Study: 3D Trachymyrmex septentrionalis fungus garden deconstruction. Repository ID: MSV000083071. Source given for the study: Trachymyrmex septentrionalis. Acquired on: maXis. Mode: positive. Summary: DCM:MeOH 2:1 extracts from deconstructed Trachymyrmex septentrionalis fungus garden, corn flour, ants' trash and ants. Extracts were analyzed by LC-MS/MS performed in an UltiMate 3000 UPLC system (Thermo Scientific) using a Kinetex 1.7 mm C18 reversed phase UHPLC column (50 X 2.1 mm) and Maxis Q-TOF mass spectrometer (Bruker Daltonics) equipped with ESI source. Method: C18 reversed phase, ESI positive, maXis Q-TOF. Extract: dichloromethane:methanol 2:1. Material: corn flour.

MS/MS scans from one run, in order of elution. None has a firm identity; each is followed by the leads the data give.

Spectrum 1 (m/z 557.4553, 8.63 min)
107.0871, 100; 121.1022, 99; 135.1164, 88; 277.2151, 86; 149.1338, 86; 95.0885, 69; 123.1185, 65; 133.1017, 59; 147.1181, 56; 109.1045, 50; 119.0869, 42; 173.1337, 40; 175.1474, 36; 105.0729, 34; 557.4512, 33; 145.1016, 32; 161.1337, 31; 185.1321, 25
Composition C36H61O4+; not identified further.

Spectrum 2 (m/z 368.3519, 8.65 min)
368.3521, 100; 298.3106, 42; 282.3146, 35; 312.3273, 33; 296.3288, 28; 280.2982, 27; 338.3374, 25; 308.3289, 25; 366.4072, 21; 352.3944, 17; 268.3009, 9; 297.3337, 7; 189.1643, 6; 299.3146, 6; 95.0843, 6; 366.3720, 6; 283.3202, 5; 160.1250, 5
Tentative composition C23H46NO2+. A better scan would help confirm this.

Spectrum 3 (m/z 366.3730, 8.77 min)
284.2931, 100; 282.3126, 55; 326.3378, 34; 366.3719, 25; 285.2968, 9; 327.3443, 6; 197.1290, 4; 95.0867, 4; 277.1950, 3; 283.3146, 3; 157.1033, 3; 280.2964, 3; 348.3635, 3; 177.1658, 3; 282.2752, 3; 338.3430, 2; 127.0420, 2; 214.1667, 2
Composition C24H48NO+; not identified further. A better scan would help confirm this.

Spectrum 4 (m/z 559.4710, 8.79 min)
279.2307, 100; 95.0872, 67; 109.1027, 59 (C8H13+); 135.1176, 43 (C10H15+); 149.1331, 33 (C11H17+); 173.1322, 32 (C13H17+); 137.1314, 29; 123.1183, 29 (C9H15+); 209.1543, 25 (C13H21O2+); 163.1493, 23 (C12H19+); 195.1374, 22 (C12H19O2+); 131.0869, 22 (C10H11+); 559.4698, 21 (precursor); 151.1497, 20 (C11H19+); 145.1029, 20; 121.1021, 19 (C9H13+); 187.1482, 18 (C14H19+); 147.1182, 17 (C11H15+)
Composition C36H63O4+; not identified further. Class: Fatty Acyls. Confidence 0.94.

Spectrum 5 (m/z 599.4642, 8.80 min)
599.4628, 100 (precursor); 319.2239, 21 (C18H32NaO3+); 320.2266, 4; 301.2112, 1; 140.1089, 1
Ion C36H64NaO5+, likely [M+Na]+ of C36H64O5; structure open. Confidence 0.77.

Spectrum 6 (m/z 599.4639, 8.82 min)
599.4644, 100 (precursor); 319.2234, 23 (C18H32NaO3+); 320.2274, 4; 597.4423, 1; 596.4373, 1
Ion C36H64NaO5+, likely [M+Na]+ of C36H64O5; structure open. Confidence 0.77.

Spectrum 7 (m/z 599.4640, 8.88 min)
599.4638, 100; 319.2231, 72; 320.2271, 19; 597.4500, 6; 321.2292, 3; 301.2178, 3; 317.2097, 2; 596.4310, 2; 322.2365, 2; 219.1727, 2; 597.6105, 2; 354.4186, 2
Tentative composition C36H64NaO5+. Another ion of the same compound would help confirm this.

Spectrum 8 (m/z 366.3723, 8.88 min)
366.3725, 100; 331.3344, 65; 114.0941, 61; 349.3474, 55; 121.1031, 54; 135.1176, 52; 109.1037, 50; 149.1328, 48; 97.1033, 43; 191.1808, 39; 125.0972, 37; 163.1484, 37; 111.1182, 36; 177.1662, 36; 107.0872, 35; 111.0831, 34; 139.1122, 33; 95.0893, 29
Tentative composition C24H48NO+. A better scan would help confirm this.

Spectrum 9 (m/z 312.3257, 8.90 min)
312.3259, 100 (precursor); 294.3157, 11 (C20H40N+ (loss of H2O)); 295.3136, 3; 98.0982, 2; 95.0903, 1; 238.2523, 1 (C16H32N+ (loss of C4H10O)); 182.1913, 1 (C12H24N+); 97.1012, 1 (C7H13+); 310.3117, 1; 154.1626, 1; 111.1179, 1 (C8H15+); 113.1179, 1; 180.1734, 1; 126.1291, 1 (C8H16N+); 224.2350, 1
Ion C20H42NO+, likely [M+H]+ of C20H41NO; structure open. Confidence 0.87.

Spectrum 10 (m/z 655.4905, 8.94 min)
655.4902, 100 (precursor); 319.2261, 6; 375.2500, 5 (C21H36NaO4+); 119.0874, 5; 337.2725, 2 (C19H38NaO3+); 621.4417, 2; 301.2157, 2; 341.2059, 2; 339.1873, 1; 320.2251, 1; 376.2605, 1; 137.1346, 1; 599.4632, 1 (C36H64NaO5+ (loss of C3H4O)); 135.0819, 1 (C9H11O+); 622.4482, 1; 301.1805, 1; 325.2097, 1; 653.6465, 1
Tentative composition C39H68NaO6+. Confidence 0.68.

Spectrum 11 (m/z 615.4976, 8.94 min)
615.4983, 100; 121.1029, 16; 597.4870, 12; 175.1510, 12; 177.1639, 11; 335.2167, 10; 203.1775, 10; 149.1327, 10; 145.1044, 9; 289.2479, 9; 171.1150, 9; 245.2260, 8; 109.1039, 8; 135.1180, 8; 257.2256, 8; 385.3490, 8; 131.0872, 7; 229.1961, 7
Composition C39H67O5+; not identified further.

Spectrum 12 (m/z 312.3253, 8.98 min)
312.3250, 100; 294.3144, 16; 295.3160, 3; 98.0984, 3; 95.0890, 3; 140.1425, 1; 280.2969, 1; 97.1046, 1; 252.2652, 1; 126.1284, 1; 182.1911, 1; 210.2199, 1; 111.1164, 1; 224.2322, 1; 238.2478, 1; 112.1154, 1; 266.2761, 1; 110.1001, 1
Composition C20H42NO+; not identified further. A better scan would help confirm this.

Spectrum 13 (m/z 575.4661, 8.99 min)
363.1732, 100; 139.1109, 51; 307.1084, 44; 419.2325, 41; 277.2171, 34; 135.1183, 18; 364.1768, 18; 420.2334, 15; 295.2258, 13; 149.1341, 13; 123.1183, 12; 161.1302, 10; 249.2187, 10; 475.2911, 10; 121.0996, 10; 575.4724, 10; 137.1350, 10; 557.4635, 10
Tentative composition C36H63O5+. A better scan would help confirm this. Much of the strong signal is not assigned to this ion.

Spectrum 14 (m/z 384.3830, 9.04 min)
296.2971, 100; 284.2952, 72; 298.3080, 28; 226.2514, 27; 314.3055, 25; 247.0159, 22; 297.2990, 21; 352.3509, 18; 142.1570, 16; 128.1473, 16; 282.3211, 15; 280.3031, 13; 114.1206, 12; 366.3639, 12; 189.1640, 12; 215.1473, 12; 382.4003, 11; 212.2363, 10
Composition C24H50NO2+; not identified further.

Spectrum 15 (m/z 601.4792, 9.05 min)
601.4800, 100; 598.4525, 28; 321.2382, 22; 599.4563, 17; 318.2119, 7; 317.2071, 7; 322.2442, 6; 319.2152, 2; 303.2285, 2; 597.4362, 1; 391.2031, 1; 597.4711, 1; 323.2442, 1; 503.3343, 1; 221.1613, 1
Tentative composition C36H66NaO5+. A better scan would help confirm this.

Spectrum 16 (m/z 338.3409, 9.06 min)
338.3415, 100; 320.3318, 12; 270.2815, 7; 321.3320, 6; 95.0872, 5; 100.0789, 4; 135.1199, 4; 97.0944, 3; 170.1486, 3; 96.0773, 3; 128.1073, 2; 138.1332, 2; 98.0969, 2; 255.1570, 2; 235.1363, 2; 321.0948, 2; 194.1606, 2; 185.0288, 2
Tentative composition C22H44NO+.

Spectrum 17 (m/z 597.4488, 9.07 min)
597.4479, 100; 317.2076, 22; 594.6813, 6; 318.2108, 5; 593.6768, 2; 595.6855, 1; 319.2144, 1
Tentative composition C36H62NaO5+. Another ion of the same compound would help confirm this.

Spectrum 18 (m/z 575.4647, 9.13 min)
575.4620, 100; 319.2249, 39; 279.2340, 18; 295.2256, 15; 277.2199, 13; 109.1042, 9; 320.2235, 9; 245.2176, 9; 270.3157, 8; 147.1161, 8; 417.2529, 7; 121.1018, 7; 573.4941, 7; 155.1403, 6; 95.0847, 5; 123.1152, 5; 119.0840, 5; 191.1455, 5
By mass alone: 121.1018 C9H13+. Formula: undetermined. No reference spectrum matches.

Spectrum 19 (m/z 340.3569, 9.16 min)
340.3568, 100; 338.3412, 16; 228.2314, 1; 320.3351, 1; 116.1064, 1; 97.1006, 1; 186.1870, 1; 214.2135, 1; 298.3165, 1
Tentative composition C22H46NO+.

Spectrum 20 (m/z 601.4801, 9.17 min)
601.4808, 100 (precursor); 319.2255, 22 (C18H32NaO3+); 321.2330, 4; 599.4628, 3; 320.2306, 3; 598.4540, 1; 341.2090, 1; 301.2143, 1 (C18H30NaO2+); 247.2427, 1 (C18H31+); 322.2473, 1; 342.2165, 1; 490.3548, 1; 139.1151, 1; 249.1289, 1; 303.2204, 1; 305.1954, 1; 95.0855, 1; 306.2722, 1
Tentative composition C36H66NaO5+. A better scan would help confirm this. Confidence 0.70.
Candidates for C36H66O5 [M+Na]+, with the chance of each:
CCCCCCC(O)CC=CCCCCCCCC(=O)OC(=O)CCCCCCCC=CCC(O)CCCCCC, p=13%
12-[(12R)-12-hydroxyoctadec-9-enoyl]oxyoctadec-2-enoic acid, CCCCCCC(O)CC=CCCCCCCCC(=O)OC(CCCCCC)CCCCCCCCC=CC(=O)O, p=4%
CCCCCCC(CC=CCCCCCCCC(=O)O)OC(CC=CCCCCCCCC(=O)O)CCCCCC, p=3%
CCCCCC=CCCC(CCCCCCCC(=O)O)OC(CCC=CCCCCC)CCCCCCCC(=O)O, p=3%
something else, p=77%

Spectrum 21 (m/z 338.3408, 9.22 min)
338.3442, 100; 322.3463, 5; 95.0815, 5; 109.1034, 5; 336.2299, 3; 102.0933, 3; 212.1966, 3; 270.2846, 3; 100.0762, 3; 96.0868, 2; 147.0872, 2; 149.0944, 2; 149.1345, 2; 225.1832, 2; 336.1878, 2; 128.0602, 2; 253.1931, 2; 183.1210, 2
Composition C22H44NO+; not identified further.

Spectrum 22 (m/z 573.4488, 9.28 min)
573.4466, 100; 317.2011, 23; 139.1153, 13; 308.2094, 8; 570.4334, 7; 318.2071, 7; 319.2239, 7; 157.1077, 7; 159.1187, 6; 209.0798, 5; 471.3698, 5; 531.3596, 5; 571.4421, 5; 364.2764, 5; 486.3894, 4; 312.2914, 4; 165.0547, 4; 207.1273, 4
Tentative composition C34H62NaO5+. A better scan would help confirm this.

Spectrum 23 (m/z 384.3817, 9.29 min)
267.2685, 100 (C18H35O+); 282.3135, 22; 296.3003, 17; 382.4366, 12; 340.3605, 12 (C22H46NO+ (loss of C2H4O)); 382.4061, 11; 300.3289, 10 (C19H42NO+ (loss of C5H8O)); 268.2755, 10; 121.1009, 9 (C9H13+); 95.0881, 8; 283.3221, 7; 296.2606, 5; 297.2919, 5; 265.2532, 5; 382.3684, 5; 128.1033, 4; 278.2758, 4; 175.1455, 4
Composition C24H50NO2+; not identified further. A better scan would help confirm this. Confidence 0.95.

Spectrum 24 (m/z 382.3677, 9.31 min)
340.3566, 100 (C22H46NO+ (loss of C2H2O)); 282.3143, 44; 341.3618, 18; 326.3411, 11 (C21H44NO+ (loss of C3H4O)); 380.3832, 11; 283.3246, 8; 135.1168, 7 (C10H15+); 130.1216, 5; 159.1150, 4; 296.3312, 4 (C20H42N+ (loss of C4H6O2)); 322.3467, 4 (C22H44N+ (loss of C2H4O2)); 338.3696, 4; 324.3242, 4; 116.1087, 4; 294.3127, 3; 215.1579, 3; 352.1884, 3; 165.1633, 3
Ion C24H48NO2+, likely [M+H]+ of C24H47NO2; structure open. Confidence 0.88.

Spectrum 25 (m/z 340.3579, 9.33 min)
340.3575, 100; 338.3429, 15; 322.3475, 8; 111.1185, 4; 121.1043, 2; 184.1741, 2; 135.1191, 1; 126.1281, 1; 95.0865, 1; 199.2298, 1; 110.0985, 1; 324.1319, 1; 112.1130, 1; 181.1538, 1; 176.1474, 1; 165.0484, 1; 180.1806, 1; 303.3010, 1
Tentative composition C22H46NO+.
